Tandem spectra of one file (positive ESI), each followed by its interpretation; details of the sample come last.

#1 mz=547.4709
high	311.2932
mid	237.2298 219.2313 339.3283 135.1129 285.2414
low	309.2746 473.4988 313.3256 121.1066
Tentative composition C35H63O4+. Eluted at 1612 s.

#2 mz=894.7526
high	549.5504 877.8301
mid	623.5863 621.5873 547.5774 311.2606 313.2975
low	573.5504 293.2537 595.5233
Tentative composition C57H100NO6+. Eluted at 1621 s.

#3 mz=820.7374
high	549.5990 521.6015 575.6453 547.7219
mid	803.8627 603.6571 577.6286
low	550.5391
C51H98NO6+; most likely C51H94O6 as [M+NH4]+. No structure assigned. Eluted at 1631 s.
Peak assignments: 521.6015 C37H77+; 549.5990 C38H77O+; 577.6286 C40H81O+

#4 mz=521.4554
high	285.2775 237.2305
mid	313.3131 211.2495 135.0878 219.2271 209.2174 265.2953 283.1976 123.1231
Ion formula C33H61O4+; adduct and structure open. A better scan would help confirm this. Eluted at 1610 s.

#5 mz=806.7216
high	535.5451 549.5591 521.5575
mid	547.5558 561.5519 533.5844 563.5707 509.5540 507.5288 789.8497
Tentative composition C50H96NO6+. Eluted at 1627 s.
Peak assignments: 535.5451 C36H71O2+; 549.5591 C37H73O2+

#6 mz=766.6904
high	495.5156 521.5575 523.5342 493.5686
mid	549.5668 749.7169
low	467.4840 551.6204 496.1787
Tentative composition C47H92NO6+. Eluted at 1610 s.
Peak assignments: 467.4840 C31H63O2+; 495.5156 C33H67O2+

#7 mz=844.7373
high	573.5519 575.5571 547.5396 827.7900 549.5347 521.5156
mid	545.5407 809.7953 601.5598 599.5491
Tentative composition C53H98NO6+. Eluted at 1623 s.

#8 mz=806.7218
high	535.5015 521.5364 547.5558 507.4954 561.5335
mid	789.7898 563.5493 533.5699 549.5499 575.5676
Ion formula C50H96NO6+; adduct and structure open. A better scan would help confirm this. Eluted at 1618 s.

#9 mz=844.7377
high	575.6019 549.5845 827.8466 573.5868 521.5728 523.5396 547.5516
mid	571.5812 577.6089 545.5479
Tentative composition C53H98NO6+. Eluted at 1631 s.

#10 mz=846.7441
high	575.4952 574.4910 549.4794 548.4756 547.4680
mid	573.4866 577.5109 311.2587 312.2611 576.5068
Tentative composition C53H98NO6+. The selected precursor is its M+2 isotope peak. Eluted at 1618 s.

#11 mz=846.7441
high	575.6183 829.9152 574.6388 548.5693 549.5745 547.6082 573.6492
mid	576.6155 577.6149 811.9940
Tentative composition C53H98NO6+. The selected precursor is its M+2 isotope peak. Eluted at 1618 s.

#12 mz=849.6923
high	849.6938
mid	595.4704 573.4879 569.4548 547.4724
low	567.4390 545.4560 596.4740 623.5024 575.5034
Tentative composition C53H94NaO6+. Eluted at 1614 s.
Peak assignments: 547.4724 C35H63O4+; 573.4879 C37H65O4+; 575.5034 C37H67O4+; 849.6938 precursor

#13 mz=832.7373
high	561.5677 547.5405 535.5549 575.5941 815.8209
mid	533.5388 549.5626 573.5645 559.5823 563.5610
Tentative composition C52H98NO6+. A better scan would help confirm this. Eluted at 1629 s.

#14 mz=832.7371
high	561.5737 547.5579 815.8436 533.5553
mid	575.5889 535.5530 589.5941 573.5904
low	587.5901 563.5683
Tentative composition C52H98NO6+. Eluted at 1621 s.

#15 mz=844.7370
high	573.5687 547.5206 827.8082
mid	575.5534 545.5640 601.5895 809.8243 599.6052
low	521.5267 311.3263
Tentative composition C53H98NO6+. Eluted at 1614 s.

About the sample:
Species: Homo sapiens
Instrument: LTQ Orbitrap Velos
Sample: method: lipidomics LC-MS/MS positive mode, LTQ Orbitrap Velos; time: 72 h; extract: chloroform/methanol lipid phase (MPLEx); material: hepatocarcinoma cell line cells; treatment: Ebola virus infection
Dataset: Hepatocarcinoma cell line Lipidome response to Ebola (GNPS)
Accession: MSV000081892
